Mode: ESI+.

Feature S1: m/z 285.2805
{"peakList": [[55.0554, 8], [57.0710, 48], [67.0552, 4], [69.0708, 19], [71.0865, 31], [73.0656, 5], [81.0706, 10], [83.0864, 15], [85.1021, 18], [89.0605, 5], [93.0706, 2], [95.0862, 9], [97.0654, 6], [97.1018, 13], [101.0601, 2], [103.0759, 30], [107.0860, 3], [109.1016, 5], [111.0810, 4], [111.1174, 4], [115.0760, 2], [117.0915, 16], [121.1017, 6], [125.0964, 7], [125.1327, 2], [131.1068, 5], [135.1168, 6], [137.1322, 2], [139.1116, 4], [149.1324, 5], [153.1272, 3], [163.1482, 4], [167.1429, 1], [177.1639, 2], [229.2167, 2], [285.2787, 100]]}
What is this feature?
Low-mass fragments fit 117.0915 C6H13O2+, 111.1174 C8H15+, 103.0759 C5H11O2+, 97.1018 C7H13+, 89.0605 C4H9O2+, 85.1021 C6H13+, 83.0864 C6H11+, 81.0706 C6H9+, 73.0656 C4H9O+, 71.0865 C5H11+, 69.0708 C5H9+. Eluted at 4975 s.

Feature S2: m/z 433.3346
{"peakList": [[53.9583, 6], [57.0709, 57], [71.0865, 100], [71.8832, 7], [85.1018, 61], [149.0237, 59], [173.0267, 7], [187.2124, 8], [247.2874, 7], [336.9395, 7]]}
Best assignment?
Likely formula C27H44O4 ([M+H]+, ion C27H45O4+). Class: Benzene and substituted derivatives. Confidence 0.91. Eluted at 4988 s.
Structure candidates for C27H44O4 [M+H]+, most likely first: 14% CC(C)CCCCCCCOC(=O)c1ccccc1C(=O)OCCCCCCC(C)C | 9% 2-O-decyl 1-O-nonyl benzene-1,2-dicarboxylate, CCCCCCCCCCOC(=O)c1ccccc1C(=O)OCCCCCCCCC | 77% not listed
Fragment ions: 57.0709 C4H9+ | 71.0865 C5H11+ | 85.1018 C6H13+ | 149.0237 C8H5O3+

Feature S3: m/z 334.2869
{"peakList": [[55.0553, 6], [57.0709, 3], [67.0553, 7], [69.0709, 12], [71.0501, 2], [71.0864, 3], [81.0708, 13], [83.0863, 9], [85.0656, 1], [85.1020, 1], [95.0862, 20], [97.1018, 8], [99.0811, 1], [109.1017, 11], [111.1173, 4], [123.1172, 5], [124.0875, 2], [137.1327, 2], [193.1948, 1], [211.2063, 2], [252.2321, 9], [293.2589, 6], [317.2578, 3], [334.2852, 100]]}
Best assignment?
Low-mass fragments fit 124.0875 C6H10N3+, 123.1172 C9H15+, 111.1173 C8H15+, 109.1017 C8H13+, 97.1018 C7H13+, 95.0862 C7H11+, 85.0656 C5H9O+, 83.0863 C6H11+, 81.0708 C6H9+, 71.0864 C5H11+, 71.0501 C4H7O+. Eluted at 5000 s.

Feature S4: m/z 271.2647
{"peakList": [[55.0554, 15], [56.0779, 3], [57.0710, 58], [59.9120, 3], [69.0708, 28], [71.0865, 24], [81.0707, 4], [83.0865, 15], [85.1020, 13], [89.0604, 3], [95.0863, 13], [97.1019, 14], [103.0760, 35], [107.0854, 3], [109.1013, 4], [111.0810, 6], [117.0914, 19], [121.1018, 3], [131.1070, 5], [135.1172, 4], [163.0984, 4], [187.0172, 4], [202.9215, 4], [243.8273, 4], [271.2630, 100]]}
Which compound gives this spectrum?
Low-mass fragments fit 131.1070 C7H15O2+, 117.0914 C6H13O2+, 103.0760 C5H11O2+, 97.1019 C7H13+, 89.0604 C4H9O2+, 85.1020 C6H13+, 83.0865 C6H11+, 71.0865 C5H11+, 69.0708 C5H9+. Eluted at 5006 s.

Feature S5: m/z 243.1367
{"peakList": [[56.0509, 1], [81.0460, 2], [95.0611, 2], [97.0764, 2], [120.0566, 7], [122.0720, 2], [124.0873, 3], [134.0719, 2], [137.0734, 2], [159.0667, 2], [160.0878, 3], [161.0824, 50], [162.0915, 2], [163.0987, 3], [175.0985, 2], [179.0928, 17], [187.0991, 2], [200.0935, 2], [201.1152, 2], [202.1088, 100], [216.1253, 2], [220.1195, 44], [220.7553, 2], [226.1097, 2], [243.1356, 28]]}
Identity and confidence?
The ion is C12H15N6+. This ion alone may not settle the call. Eluted at 5021 s.

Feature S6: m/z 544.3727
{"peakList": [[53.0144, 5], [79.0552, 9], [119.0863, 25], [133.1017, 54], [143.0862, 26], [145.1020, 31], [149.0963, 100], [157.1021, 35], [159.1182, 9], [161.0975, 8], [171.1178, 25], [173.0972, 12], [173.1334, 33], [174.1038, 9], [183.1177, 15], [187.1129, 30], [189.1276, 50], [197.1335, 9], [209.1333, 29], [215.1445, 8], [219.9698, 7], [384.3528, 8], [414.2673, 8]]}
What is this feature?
Low-mass fragments fit 174.1038 C10H12N3+, 173.1334 C13H17+, 171.1178 C13H15+, 159.1182 C12H15+, 157.1021 C12H13+, 145.1020 C11H13+, 143.0862 C11H11+, 133.1017 C10H13+, 119.0863 C9H11+, 79.0552 C6H7+. Eluted at 5036 s.

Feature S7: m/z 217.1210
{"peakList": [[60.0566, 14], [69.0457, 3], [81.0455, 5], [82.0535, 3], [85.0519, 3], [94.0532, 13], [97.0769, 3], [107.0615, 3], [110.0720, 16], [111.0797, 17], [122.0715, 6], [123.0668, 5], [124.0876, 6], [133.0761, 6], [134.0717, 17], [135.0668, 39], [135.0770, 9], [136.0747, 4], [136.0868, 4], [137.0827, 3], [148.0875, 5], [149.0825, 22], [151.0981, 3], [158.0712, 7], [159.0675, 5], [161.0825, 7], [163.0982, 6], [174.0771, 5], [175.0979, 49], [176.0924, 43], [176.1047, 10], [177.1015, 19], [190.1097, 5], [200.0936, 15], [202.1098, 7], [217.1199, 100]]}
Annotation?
Ion formula probably C10H13N6+. Confidence 0.74. Eluted at 5042 s.
Fragment ions: 69.0457 C3H5N2+ | 81.0455 C4H5N2+ | 94.0532 C5H6N2+• | 97.0769 C5H9N2+ | 107.0615 C6H7N2+ | 110.0720 C5H8N3+ | 122.0715 C6H8N3+ | 123.0668 C5H7N4+ | 124.0876 C6H10N3+ | 133.0761 C8H9N2+ | 134.0717 C7H8N3+ | 135.0668 C6H7N4+ | 136.0868 C7H10N3+ | 137.0827 C6H9N4+ | 148.0875 C8H10N3+ | 149.0825 C7H9N4+ | 151.0981 C7H11N4+ | 158.0712 C9H8N3+ | 159.0675 C8H7N4+ | 161.0825 C8H9N4+ | 163.0982 C8H11N4+ | 175.0979 C9H11N4+ | 177.1015 C8H11N5+• | 190.1097 C9H12N5+ | 200.0936 C10H10N5+ | 217.1199 precursor

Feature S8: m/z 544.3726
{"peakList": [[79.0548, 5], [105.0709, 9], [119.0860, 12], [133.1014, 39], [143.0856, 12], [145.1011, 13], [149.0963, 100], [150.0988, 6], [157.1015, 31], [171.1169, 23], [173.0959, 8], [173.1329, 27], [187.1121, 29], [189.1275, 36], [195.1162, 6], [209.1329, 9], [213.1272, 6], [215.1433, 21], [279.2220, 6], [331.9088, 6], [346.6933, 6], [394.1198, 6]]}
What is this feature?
Low-mass fragments fit 133.1014 C10H13+, 119.0860 C9H11+, 105.0709 C8H9+. Eluted at 5062 s.

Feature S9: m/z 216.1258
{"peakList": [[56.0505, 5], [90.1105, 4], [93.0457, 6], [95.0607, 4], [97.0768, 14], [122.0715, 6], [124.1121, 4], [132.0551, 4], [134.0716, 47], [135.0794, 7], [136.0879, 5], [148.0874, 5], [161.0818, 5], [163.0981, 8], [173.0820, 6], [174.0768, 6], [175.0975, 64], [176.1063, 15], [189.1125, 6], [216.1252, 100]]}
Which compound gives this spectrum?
The ion is C11H14N5+. Confidence 1.00. Eluted at 5083 s.
Fragment ions: 56.0505 C3H6N+ | 93.0457 C5H5N2+ | 95.0607 C5H7N2+ | 97.0768 C5H9N2+ | 122.0715 C6H8N3+ | 134.0716 C7H8N3+ | 135.0794 C7H9N3+• | 136.0879 C7H10N3+ | 148.0874 C8H10N3+ | 163.0981 C8H11N4+ | 176.1063 C9H12N4+• | 216.1252 precursor

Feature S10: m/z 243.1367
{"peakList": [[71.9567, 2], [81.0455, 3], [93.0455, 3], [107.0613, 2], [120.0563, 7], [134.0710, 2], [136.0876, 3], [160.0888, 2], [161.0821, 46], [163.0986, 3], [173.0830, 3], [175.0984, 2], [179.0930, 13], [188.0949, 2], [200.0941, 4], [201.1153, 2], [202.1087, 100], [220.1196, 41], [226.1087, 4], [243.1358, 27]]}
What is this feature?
The ion is C12H15N6+. This ion alone may not settle the call. Eluted at 5085 s.

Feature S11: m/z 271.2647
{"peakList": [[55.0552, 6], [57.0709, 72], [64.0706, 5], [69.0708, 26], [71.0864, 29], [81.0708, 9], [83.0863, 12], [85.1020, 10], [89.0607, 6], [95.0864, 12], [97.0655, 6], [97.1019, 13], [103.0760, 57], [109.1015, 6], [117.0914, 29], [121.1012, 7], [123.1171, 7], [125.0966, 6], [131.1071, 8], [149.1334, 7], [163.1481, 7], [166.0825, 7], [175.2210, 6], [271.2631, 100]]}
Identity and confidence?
Low-mass fragments fit 131.1071 C7H15O2+, 117.0914 C6H13O2+, 103.0760 C5H11O2+, 97.1019 C7H13+, 89.0607 C4H9O2+, 85.1020 C6H13+, 83.0863 C6H11+, 71.0864 C5H11+, 69.0708 C5H9+. Eluted at 5104 s.

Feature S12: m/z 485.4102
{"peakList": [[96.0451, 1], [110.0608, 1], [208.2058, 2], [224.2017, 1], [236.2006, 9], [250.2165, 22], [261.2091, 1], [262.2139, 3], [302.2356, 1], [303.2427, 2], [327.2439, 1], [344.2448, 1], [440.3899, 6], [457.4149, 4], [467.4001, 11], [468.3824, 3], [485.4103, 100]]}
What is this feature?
Precursor loses H2O to 467.4001, CO to 457.4149, CH3NO to 440.3899. Eluted at 5125 s.

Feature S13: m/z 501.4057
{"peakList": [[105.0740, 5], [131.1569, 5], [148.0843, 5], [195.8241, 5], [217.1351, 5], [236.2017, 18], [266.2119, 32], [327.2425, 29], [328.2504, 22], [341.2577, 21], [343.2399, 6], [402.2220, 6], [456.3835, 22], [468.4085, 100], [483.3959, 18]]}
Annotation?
Precursor loses H2O to 483.3959, CH3NO to 456.3835. Eluted at 5130 s.

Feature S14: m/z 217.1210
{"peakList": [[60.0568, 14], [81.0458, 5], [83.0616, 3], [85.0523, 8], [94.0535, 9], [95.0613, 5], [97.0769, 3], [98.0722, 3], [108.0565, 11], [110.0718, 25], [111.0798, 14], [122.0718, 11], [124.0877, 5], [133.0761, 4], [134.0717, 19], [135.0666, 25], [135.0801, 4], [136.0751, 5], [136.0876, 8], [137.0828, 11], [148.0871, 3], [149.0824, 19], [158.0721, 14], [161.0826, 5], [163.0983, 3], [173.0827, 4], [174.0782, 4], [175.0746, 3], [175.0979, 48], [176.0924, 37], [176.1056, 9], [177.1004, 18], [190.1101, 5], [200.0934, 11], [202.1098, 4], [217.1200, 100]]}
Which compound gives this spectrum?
Ion formula probably C10H13N6+. Confidence 0.74. Eluted at 5152 s.
Fragment ions: 81.0458 C4H5N2+ | 83.0616 C4H7N2+ | 94.0535 C5H6N2+• | 95.0613 C5H7N2+ | 97.0769 C5H9N2+ | 98.0722 C4H8N3+ | 108.0565 C5H6N3+ | 110.0718 C5H8N3+ | 122.0718 C6H8N3+ | 124.0877 C6H10N3+ | 133.0761 C8H9N2+ | 134.0717 C7H8N3+ | 135.0666 C6H7N4+ | 136.0876 C7H10N3+ | 137.0828 C6H9N4+ | 148.0871 C8H10N3+ | 149.0824 C7H9N4+ | 158.0721 C9H8N3+ | 161.0826 C8H9N4+ | 163.0983 C8H11N4+ | 173.0827 C9H9N4+ | 174.0782 C8H8N5+ | 175.0746 C7H7N6+ | 175.0979 C9H11N4+ | 190.1101 C9H12N5+ | 200.0934 C10H10N5+ | 217.1200 precursor

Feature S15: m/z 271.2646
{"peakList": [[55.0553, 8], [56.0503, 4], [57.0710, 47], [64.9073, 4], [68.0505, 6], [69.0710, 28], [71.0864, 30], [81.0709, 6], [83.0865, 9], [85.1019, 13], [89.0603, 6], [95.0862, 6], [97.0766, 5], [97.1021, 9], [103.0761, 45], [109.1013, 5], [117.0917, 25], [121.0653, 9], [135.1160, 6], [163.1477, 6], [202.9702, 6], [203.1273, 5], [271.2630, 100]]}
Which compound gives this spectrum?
Low-mass fragments fit 117.0917 C6H13O2+, 103.0761 C5H11O2+, 97.1021 C7H13+, 89.0603 C4H9O2+, 85.1019 C6H13+, 83.0865 C6H11+, 71.0864 C5H11+, 56.0503 C3H6N+. Eluted at 5162 s.

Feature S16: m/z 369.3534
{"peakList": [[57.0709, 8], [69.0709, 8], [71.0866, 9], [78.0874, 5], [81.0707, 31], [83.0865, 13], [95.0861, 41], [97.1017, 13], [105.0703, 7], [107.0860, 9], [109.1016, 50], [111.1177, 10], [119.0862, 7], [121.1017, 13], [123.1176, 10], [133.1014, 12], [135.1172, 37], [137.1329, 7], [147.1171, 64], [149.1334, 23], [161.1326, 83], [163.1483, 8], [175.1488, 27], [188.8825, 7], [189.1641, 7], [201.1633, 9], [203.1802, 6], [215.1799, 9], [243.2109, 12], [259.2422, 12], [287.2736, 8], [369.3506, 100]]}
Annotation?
Low-mass fragments fit 149.1334 C11H17+, 137.1329 C10H17+, 135.1172 C10H15+, 133.1014 C10H13+, 123.1176 C9H15+, 121.1017 C9H13+, 119.0862 C9H11+, 111.1177 C8H15+, 109.1016 C8H13+, 107.0860 C8H11+, 105.0703 C8H9+, 97.1017 C7H13+, 95.0861 C7H11+, 83.0865 C6H11+, 81.0707 C6H9+. Eluted at 5167 s.

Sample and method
Source: Streptomyces coelicolor
Instrument: Diones UltiMate 3000
Preparation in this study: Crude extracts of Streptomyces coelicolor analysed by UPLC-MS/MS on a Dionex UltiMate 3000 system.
Title: Streptomyces data August 2019
